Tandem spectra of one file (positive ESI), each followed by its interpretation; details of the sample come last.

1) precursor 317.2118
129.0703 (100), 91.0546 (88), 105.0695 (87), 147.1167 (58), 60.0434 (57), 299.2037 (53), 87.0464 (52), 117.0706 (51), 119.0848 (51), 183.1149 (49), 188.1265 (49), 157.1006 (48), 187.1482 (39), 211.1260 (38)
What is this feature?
Ion formula C20H29O3+; adduct and structure open. RT = 8.5 min

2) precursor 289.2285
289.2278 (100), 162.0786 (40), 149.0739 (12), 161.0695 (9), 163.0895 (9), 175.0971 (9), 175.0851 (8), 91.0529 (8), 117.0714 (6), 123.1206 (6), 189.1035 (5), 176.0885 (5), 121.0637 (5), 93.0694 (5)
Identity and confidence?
Low-mass fragments fit 93.0694 C7H9+. RT = 8.6 min

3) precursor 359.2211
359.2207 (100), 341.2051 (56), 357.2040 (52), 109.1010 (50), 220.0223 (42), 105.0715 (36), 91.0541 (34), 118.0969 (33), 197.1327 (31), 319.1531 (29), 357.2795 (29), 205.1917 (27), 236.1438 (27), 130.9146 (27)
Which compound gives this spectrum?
Ion formula C22H31O4+; adduct and structure open. Some main peaks are unassigned, so the spectrum may be mixed. RT = 8.7 min

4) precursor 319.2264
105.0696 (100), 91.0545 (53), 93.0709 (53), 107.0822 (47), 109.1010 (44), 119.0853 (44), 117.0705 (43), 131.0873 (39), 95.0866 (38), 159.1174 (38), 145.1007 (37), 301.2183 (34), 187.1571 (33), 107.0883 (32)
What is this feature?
Ion formula C20H31O3+; adduct and structure open. RT = 8.8 min

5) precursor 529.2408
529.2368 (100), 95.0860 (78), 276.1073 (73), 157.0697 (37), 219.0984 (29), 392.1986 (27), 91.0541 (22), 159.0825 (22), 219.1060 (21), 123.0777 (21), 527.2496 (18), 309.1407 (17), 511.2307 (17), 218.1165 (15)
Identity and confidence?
Tentative formulas, best first: C28H32F3N4O3+ (score 0.13, explains 87%). Precursor loses H2O to 511.2307. Low-mass fragments fit 95.0860 C7H11+, 91.0541 C7H7+. RT = 8.8 min

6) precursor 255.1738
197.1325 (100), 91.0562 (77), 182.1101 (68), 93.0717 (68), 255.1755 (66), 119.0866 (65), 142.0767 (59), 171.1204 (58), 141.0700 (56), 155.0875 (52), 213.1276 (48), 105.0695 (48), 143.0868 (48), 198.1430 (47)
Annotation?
Best ion formula, uncertain: C18H23O+. RT = 8.8 min

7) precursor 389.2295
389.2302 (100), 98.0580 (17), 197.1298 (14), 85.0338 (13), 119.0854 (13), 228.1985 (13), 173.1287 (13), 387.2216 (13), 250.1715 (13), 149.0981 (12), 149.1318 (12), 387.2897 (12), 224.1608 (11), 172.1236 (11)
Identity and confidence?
Best ion formula, uncertain: C21H34NaO5+. RT = 8.9 min

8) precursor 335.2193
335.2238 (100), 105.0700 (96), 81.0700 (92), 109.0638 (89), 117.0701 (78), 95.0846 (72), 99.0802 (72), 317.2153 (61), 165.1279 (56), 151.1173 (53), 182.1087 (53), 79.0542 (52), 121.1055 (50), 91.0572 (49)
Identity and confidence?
Best ion formula, uncertain: C20H31O4+. Confidence 0.86. RT = 8.9 min.
Peak formulas, by exact mass: m/z 335.2238 precursor; m/z 182.1087 C14H14+•; m/z 165.1279 C11H17O+; m/z 117.0701 C9H9+; m/z 109.0638 C7H9O+; m/z 105.0700 C8H9+; m/z 99.0802 C6H11O+; m/z 95.0846 C7H11+; m/z 81.0700 C6H9+; m/z 79.0542 C6H7+

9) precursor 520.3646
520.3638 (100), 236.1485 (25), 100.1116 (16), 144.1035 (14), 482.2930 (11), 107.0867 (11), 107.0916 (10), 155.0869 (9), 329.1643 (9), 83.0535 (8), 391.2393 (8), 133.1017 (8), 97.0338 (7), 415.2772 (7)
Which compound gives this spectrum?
Best ion formula, uncertain: C30H50NO6+. This scan alone may not settle the call. RT = 9.0 min

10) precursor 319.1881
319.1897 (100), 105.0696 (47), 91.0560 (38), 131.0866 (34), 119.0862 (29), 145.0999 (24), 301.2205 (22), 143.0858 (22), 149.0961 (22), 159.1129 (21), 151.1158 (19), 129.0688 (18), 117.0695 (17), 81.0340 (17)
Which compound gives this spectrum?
Best ion formula, uncertain: C19H27O4+. RT = 9.0 min

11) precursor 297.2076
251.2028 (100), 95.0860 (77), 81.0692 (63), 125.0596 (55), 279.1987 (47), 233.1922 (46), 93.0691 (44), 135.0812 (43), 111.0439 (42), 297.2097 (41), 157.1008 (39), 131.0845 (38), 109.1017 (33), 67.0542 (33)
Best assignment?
Precursor loses H2O to 279.1987, CH2O2 to 251.2028, CH2O2 + H2O to 233.1922. Low-mass fragments fit 135.0812 C9H11O+, 109.1017 C8H13+, 95.0860 C7H11+, 93.0691 C7H9+, 81.0692 C6H9+, 67.0542 C5H7+. RT = 9.0 min

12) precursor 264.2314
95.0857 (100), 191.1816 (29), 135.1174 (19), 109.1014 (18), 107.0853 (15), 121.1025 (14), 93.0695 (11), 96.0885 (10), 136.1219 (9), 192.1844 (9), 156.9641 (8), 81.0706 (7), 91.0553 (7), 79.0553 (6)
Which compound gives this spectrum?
Best ion formula, uncertain: C17H30NO+. Confidence 0.82. RT = 9.1 min.
Peak formulas, by exact mass: m/z 135.1174 C10H15+; m/z 109.1014 C8H13+; m/z 107.0853 C8H11+; m/z 95.0857 C7H11+; m/z 93.0695 C7H9+; m/z 81.0706 C6H9+

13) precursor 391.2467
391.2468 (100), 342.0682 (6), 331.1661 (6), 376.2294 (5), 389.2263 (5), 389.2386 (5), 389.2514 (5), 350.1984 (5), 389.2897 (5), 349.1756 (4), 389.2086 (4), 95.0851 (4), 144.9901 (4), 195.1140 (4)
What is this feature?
Best ion formula, uncertain: C23H35O5+. This scan alone may not settle the call. RT = 9.1 min

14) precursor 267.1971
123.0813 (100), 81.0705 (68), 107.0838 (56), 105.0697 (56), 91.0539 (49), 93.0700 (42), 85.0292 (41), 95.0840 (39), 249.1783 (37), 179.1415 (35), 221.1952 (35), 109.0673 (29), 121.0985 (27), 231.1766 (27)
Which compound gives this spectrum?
Precursor loses 2 H2O to 231.1766. Low-mass fragments fit 123.0813 C8H11O+, 105.0697 C8H9+, 93.0700 C7H9+, 91.0539 C7H7+, 85.0292 C4H5O2+, 81.0705 C6H9+. RT = 9.2 min

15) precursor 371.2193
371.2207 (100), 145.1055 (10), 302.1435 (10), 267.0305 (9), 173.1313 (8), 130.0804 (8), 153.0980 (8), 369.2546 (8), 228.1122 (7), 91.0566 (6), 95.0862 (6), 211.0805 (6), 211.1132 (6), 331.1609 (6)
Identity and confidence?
Best ion formula, uncertain: C23H31O4+. This scan alone may not settle the call. RT = 9.2 min

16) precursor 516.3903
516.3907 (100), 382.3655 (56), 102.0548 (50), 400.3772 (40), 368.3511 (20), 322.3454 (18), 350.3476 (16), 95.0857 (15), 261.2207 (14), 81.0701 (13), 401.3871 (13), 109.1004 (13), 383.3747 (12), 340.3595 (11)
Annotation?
Tentative formulas, best first: C28H54NO7+ (score 0.33, explains 83%). Precursor loses C6H8O6 to 340.3595. Low-mass fragments fit 109.1004 C8H13+, 102.0548 C4H8NO2+, 95.0857 C7H11+, 81.0701 C6H9+. RT = 9.3 min

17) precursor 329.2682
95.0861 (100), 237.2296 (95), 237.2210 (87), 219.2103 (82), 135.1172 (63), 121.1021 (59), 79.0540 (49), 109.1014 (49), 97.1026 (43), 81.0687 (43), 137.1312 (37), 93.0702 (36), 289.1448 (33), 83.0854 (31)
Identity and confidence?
A weak lead: MG 16:1, C19H36O4, [M+H]+. Confidence 0.58. RT = 9.4 min.
Peak formulas, by exact mass: m/z 237.2210 C16H29O+ (C3H8O3 lost); m/z 219.2103 C16H27+; m/z 135.1172 C10H15+; m/z 121.1021 C9H13+; m/z 109.1014 C8H13+; m/z 95.0861 C7H11+; m/z 93.0702 C7H9+; m/z 83.0854 C6H11+; m/z 79.0540 C6H7+

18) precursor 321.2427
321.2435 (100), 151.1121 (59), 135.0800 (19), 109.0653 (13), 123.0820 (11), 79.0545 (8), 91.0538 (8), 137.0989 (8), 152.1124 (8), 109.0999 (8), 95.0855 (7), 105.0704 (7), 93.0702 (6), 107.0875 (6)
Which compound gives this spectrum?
Ion C20H33O3+, likely [M+H]+ of C20H32O3; structure open. Confidence 0.84. RT = 9.6 min.
Structure candidates for C20H32O3 [M+H]+, most likely first: 12,15-Epoxy-13,14-dimethyloctadeca-12,14,16-trienoic acid, CC=Cc1oc(CCCCCCCCCCC(=O)O)c(C)c1C: 0.30; CC1=CC(=O)CC2C1(C)CCC(C)C2(C)CCC(C)CC(=O)O: 0.12; none of these: 0.58
Peak formulas, by exact mass: m/z 321.2435 precursor; m/z 151.1121 C10H15O+; m/z 135.0800 C9H11O+; m/z 109.0653 C7H9O+; m/z 105.0704 C8H9+; m/z 95.0855 C7H11+; m/z 93.0702 C7H9+; m/z 91.0538 C7H7+; m/z 79.0545 C6H7+

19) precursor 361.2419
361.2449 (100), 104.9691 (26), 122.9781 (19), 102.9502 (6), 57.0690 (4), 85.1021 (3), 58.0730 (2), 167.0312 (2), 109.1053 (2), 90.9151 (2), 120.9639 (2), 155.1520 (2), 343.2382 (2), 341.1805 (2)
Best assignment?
Low-mass fragments fit 85.1021 C6H13+, 57.0690 C4H9+. RT = 9.7 min

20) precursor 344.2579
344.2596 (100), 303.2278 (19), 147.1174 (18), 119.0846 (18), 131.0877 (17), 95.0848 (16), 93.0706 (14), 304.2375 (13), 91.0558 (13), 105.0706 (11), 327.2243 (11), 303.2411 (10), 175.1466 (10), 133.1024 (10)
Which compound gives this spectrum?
Best ion formula, uncertain: C22H34NO2+. RT = 9.8 min

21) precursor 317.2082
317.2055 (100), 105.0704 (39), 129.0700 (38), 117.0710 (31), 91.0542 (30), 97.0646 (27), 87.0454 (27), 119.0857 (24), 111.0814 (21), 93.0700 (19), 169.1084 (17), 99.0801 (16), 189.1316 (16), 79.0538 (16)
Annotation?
Low-mass fragments fit 119.0857 C9H11+, 111.0814 C7H11O+, 105.0704 C8H9+, 93.0700 C7H9+, 91.0542 C7H7+, 79.0538 C6H7+. RT = 9.8 min

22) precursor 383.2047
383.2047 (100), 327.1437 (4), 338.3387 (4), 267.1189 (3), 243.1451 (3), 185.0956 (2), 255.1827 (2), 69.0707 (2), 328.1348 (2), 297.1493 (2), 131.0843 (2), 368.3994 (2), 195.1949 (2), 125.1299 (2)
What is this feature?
Best ion formula, uncertain: C18H32NaO7+. This spectrum alone may not be enough to confirm it. RT = 9.9 min

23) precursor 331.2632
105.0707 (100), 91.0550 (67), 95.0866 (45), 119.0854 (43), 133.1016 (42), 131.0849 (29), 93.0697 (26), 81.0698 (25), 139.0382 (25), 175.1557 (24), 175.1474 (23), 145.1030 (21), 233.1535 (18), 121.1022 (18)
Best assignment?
Low-mass fragments fit 133.1016 C10H13+, 131.0849 C10H11+, 119.0854 C9H11+, 105.0707 C8H9+, 93.0697 C7H9+, 91.0550 C7H7+, 81.0698 C6H9+. RT = 10.1 min

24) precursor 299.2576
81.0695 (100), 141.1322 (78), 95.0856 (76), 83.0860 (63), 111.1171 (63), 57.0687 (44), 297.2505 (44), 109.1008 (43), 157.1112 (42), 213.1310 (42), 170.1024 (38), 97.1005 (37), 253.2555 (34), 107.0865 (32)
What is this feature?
Ion formula C18H35O3+; adduct and structure open. Some main peaks are unassigned, so the spectrum may be mixed. RT = 10.2 min

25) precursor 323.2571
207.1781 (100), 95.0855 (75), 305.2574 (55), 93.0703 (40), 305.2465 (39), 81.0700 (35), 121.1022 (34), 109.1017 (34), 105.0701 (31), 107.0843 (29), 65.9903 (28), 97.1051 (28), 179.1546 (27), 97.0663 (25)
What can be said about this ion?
Ion formula C20H35O3+; adduct and structure open. RT = 10.2 min

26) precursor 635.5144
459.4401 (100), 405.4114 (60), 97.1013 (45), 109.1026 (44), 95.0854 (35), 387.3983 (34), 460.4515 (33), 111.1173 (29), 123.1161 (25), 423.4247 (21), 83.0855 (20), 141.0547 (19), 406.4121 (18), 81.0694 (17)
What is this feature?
Tentative formulas, best first: C41H67N2O3+ (score 0.20, explains 81%). Low-mass fragments fit 123.1161 C9H15+, 111.1173 C8H15+, 97.1013 C7H13+, 95.0854 C7H11+, 83.0855 C6H11+, 81.0694 C6H9+. RT = 10.3 min

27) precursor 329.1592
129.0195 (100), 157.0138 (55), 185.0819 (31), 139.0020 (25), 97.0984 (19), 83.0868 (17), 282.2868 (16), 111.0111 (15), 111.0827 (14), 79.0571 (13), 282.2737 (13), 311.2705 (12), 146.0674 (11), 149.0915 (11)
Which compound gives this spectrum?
Ion C16H25O7+, likely [M+H]+ of C16H24O7; structure open. RT = 10.3 min

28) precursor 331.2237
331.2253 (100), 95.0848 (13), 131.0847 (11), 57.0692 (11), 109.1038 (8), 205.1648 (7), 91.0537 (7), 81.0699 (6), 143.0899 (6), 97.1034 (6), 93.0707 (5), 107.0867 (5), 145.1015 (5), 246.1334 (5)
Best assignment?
Best ion formula, uncertain: C21H31O3+. This scan alone may not settle the call. RT = 10.5 min

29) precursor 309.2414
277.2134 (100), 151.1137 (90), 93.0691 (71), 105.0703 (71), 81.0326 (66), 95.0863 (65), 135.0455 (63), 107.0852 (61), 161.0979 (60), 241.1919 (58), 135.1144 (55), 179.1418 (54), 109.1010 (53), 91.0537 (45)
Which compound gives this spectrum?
Low-mass fragments fit 109.1010 C8H13+, 107.0852 C8H11+, 105.0703 C8H9+, 95.0863 C7H11+, 93.0691 C7H9+, 91.0537 C7H7+. RT = 10.5 min

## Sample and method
Organism: Dictyotales
Acquired on: UHPLC-ESI-MS qTof
Preparation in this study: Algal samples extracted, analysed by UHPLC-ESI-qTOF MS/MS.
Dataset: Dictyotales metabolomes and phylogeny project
